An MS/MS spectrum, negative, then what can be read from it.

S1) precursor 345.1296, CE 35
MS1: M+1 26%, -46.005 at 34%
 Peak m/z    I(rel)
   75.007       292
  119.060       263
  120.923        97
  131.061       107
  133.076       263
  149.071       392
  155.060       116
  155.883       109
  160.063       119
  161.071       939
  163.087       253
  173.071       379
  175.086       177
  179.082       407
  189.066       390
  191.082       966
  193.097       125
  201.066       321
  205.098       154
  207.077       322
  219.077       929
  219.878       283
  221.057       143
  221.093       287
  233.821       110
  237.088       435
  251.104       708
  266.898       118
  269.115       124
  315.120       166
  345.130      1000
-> Fragments with one fitting formula: 133.076 C8H9N2-, 131.061 C8H7N2-, 119.060 C7H7N2-, 75.007 C2H3O3-. Observed at 503 s.

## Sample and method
MS platform: Q Exactive
Sample: time: 48 hours; treatment: 13C7,15N-labelled homarine; latitude and longitude as deposited: 48.15 N, 123.01 W; dose: 90 nM; material: marine particulate matter on filter; setting: Puget Sound seawater, 8 m depth, summer; method: HILIC negative mode DDA
Study: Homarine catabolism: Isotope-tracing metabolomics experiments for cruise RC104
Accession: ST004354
